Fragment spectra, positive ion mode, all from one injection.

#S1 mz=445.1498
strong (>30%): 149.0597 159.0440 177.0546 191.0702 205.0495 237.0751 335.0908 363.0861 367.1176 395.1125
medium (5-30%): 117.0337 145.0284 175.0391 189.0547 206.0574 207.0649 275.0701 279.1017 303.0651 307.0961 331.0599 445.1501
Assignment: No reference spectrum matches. Tentative formulas, best first: C24H21N4O5+ 0.52. Under C24H21N4O5+: peaks explained: 331.0599 C20H11O5+, 307.0961 C19H15O4+, 303.0651 C19H11O4+, 279.1017 C18H15O3+, 275.0701 C18H11O3+, 207.0649 C11H11O4+, 205.0495 C11H9O4+, 191.0702 C11H11O3+, 189.0547 C11H9O3+, 177.0546 C10H9O3+, 175.0391 C10H7O3+, 159.0440 C10H7O2+, 149.0597 C9H9O2+, 145.0284 C9H5O2+, 117.0337 C8H5O+. Retention 4.1 min.

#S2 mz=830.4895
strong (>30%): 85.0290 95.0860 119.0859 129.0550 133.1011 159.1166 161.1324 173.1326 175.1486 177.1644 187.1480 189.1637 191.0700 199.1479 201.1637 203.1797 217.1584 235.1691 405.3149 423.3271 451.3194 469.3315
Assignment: [M+NH4]+ of C42H68O15; probably 3-Glu-28-Glu-Bayogenin (NMR), CC1(C)CCC2(C(=O)OC3OC(CO)C(O)C(O)C3O)CCC3(C)C(=CCC4C5(C)CC(O)C(OC6OC(CO)C(O)C(O)C6O)C(C)(CO)C5CCC43C)C2C1 or a near isomer. Confidence 0.85. Retention 4.4 min.
Peak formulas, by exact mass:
  85.0290 C4H5O2+
  95.0860 C7H11+
  119.0859 C9H11+
  129.0550 C6H9O3+
  133.1011 C10H13+
  159.1166 C12H15+
  161.1324 C12H17+
  173.1326 C13H17+
  175.1486 C13H19+
  177.1644 C13H21+
  187.1480 C14H19+
  189.1637 C14H21+
  191.0700 C11H11O3+
  199.1479 C15H19+
  201.1637 C15H21+
  203.1797 C15H23+
  217.1584 C15H21O+
  235.1691 C15H23O2+
  405.3149 C29H41O+
  423.3271 C29H43O2+
  469.3315 C30H45O4+

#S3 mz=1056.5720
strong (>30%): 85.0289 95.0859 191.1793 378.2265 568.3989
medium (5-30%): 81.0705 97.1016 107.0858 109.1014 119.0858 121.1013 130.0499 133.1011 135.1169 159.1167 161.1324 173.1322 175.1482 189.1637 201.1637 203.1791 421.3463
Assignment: Ion formula probably C53H86NO20+. Confidence 0.81. Retention 4.5 min.
Peak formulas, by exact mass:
  81.0705 C6H9+
  85.0289 C4H5O2+
  95.0859 C7H11+
  97.1016 C7H13+
  107.0858 C8H11+
  109.1014 C8H13+
  119.0858 C9H11+
  121.1013 C9H13+
  133.1011 C10H13+
  135.1169 C10H15+
  159.1167 C12H15+
  161.1324 C12H17+
  173.1322 C13H17+
  175.1482 C13H19+
  189.1637 C14H21+
  191.1793 C14H23+
  201.1637 C15H21+
  203.1791 C15H23+
  421.3463 C30H45O+

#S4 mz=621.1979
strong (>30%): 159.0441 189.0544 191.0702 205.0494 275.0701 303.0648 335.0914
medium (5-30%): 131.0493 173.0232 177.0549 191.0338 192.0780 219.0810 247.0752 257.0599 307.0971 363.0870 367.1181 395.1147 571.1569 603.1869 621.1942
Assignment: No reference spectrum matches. Tentative formulas, best first: C33H33O12+ 0.70. If right, neutral C33H32O12, [M+H]+. Under C33H33O12+: peaks explained: 603.1869 C33H31O11+, 367.1181 C21H19O6+, 363.0870 C21H15O6+, 335.0914 C20H15O5+, 307.0971 C19H15O4+, 303.0648 C19H11O4+, 275.0701 C18H11O3+, 247.0752 C17H11O2+, 219.0810 C16H11O+, 205.0494 C11H9O4+, 191.0702 C11H11O3+, 191.0338 C10H7O4+, 189.0544 C11H9O3+, 177.0549 C10H9O3+, 159.0441 C10H7O2+, 131.0493 C9H7O+. Retention 4.5 min.

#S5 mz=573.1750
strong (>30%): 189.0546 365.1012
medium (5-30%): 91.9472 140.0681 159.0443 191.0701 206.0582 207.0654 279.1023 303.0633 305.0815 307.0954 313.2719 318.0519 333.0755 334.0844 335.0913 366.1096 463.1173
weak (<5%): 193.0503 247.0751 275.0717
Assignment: Ion formula probably C32H29O10+. Confidence 0.53. Retention 4.6 min.
Peak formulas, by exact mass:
  159.0443 C10H7O2+
  189.0546 C11H9O3+
  191.0701 C11H11O3+
  193.0503 C10H9O4+
  207.0654 C11H11O4+
  247.0751 C17H11O2+
  279.1023 C18H15O3+
  305.0815 C19H13O4+
  318.0519 C19H10O5+•
  333.0755 C20H13O5+
  334.0844 C20H14O5+•
  335.0913 C20H15O5+
  366.1096 C21H18O6+•
  463.1173 C29H19O6+

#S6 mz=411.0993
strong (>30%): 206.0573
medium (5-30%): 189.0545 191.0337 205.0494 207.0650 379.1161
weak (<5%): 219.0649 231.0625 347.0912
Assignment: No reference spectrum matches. Tentative formulas, best first: C22H20O6P+ 0.76; C23H20ClO5+ 0.09. Retention 4.7 min.

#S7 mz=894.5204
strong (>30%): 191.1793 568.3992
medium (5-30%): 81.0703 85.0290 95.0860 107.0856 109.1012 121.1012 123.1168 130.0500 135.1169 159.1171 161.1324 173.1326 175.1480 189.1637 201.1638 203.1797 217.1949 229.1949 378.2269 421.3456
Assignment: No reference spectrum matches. No confident formula. Small ions: 173.1326 C13H17+, 161.1324 C12H17+, 159.1171 C12H15+, 135.1169 C10H15+, 130.0500 C5H8NO3+, 123.1168 C9H15+, 121.1012 C9H13+, 109.1012 C8H13+, 107.0856 C8H11+, 95.0860 C7H11+, 85.0290 C4H5O2+, 81.0703 C6H9+. Retention 4.8 min.

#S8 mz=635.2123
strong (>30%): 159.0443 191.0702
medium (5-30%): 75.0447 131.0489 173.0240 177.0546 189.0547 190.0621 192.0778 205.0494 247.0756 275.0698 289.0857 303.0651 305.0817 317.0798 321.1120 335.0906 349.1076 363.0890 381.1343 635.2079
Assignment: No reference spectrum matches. No confident formula. Small ions: 131.0489 C9H7O+, 75.0447 C3H7O2+. Retention 4.9 min.

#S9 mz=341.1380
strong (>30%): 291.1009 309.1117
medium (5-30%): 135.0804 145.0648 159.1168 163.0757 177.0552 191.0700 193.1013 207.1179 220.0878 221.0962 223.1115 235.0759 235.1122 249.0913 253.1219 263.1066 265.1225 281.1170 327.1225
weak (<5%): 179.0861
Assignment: C20H21O5+; most likely C20H20O5 as [M+H]+. No structure assigned. Confidence 0.74. Retention 4.9 min.
Peak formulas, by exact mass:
  135.0804 C9H11O+
  145.0648 C10H9O+
  159.1168 C12H15+
  163.0757 C10H11O2+
  177.0552 C10H9O3+
  179.0861 C14H11+
  191.0700 C11H11O3+
  193.1013 C15H13+
  207.1179 C16H15+
  221.0962 C16H13O+
  223.1115 C16H15O+
  235.0759 C16H11O2+
  235.1122 C17H15O+
  249.0913 C17H13O2+ (C3H8O3 lost)
  253.1219 C17H17O2+ (C3H4O3 lost)
  263.1066 C18H15O2+ (C2H6O3 lost)
  265.1225 C18H17O2+ (C2H4O3 lost)
  281.1170 C18H17O3+ (C2H4O2 lost)
  309.1117 C19H17O4+ (CH4O lost)
  327.1225 C19H19O5+ (CH2 lost)

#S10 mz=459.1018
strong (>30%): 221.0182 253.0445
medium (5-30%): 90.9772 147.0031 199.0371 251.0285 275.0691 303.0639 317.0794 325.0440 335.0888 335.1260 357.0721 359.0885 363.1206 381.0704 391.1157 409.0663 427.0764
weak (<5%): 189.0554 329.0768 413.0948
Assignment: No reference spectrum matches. Tentative formulas, best first: C20H24N2NaO5S2+ 0.17. Retention 5.0 min.

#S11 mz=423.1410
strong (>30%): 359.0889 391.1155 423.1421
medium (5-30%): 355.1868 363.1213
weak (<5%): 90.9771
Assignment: Ion formula probably C22H24NaO7+. Confidence 0.65. Retention 5.2 min.
Ranked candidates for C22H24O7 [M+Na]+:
  Sinopestalotiollide D, COc1c(C=CC(C)(CO)OC)ccc2c1C(=O)OCc1cc(C)cc(O)c1O2: 15%
  not listed: 85%
Peak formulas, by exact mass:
  363.1213 C20H20NaO5+ (C2H4O2 lost)
  391.1155 C21H20NaO6+ (CH4O lost)
  423.1421 precursor

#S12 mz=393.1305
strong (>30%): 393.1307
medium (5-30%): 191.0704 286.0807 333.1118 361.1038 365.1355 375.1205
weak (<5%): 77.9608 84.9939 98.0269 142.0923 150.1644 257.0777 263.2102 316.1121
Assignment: C21H22NaO6+; most likely C21H22O6 as [M+Na]+. No structure assigned. Confidence 0.94. Retention 5.3 min.
Peak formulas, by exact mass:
  191.0704 C11H11O3+
  286.0807 C14H15NaO5+•
  333.1118 C21H17O4+ (H5NaO2 lost)
  365.1355 C20H22NaO5+ (CO lost)
  375.1205 C21H20NaO5+ (H2O lost)
  393.1307 precursor

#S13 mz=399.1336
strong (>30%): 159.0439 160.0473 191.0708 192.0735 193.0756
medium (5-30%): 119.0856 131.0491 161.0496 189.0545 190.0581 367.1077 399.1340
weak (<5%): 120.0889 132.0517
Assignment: Ion formula probably C22H21O7+. What was isolated is the M+2 isotope of that ion. Retention 5.3 min.

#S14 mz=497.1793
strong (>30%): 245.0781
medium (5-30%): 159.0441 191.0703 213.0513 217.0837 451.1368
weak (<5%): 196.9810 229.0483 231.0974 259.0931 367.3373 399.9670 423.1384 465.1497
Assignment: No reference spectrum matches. Tentative formulas, best first: C26H26N4NaO5+ 0.08. Retention 5.8 min.

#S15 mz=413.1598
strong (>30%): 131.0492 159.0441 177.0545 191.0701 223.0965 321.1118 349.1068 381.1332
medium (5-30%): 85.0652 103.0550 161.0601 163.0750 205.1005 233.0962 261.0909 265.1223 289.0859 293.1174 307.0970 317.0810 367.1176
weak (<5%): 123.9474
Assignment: Ion formula probably C23H25O7+. A better scan would help confirm this. Confidence 0.76. Retention 5.8 min.
Peak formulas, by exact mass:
  85.0652 C5H9O+
  103.0550 C8H7+
  131.0492 C9H7O+
  159.0441 C10H7O2+
  161.0601 C10H9O2+
  163.0750 C10H11O2+
  177.0545 C10H9O3+
  191.0701 C11H11O3+
  205.1005 C16H13+
  223.0965 C12H15O4+
  233.0962 C17H13O+
  261.0909 C18H13O2+
  265.1223 C18H17O2+
  293.1174 C19H17O3+
  307.0970 C19H15O4+
  317.0810 C20H13O4+ (C3H12O3 lost)
  321.1118 C20H17O4+ (C3H8O3 lost)
  349.1068 C21H17O5+ (C2H8O2 lost)
  367.1176 C21H19O6+ (C2H6O lost)
  381.1332 C22H21O6+ (CH4O lost)

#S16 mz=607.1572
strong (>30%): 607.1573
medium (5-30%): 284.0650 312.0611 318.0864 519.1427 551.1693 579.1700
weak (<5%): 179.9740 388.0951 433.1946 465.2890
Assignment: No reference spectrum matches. Tentative formulas, best first: C33H28NaO10+ 0.57. If right, neutral C33H28O10, [M+Na]+. Retention 6.3 min.

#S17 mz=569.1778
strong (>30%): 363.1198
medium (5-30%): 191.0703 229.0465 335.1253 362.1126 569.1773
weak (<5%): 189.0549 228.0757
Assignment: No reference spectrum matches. No confident formula. Retention 6.5 min.

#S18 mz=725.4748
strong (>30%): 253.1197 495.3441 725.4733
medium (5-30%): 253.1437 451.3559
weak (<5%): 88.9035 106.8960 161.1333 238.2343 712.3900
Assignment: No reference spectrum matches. Tentative formulas, best first: C45H66NaO6+ 0.10. Retention 9.5 min.

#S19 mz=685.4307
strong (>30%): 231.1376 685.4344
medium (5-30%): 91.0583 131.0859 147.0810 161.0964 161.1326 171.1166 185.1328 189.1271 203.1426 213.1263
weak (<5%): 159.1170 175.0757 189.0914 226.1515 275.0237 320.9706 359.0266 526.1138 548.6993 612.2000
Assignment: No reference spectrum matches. No confident formula. Small ions: 171.1166 C13H15+, 161.1326 C12H17+, 131.0859 C10H11+. Retention 10.9 min.

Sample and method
Species: Stachytarpheta cayennensis
Instrument: Q Exactive
Preparation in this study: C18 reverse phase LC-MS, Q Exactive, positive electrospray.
Extract: methanol-water (4:1)
Method: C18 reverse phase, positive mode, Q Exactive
Latitude and longitude as deposited: 21.63 N, 158.04 W
Material: plant
Study: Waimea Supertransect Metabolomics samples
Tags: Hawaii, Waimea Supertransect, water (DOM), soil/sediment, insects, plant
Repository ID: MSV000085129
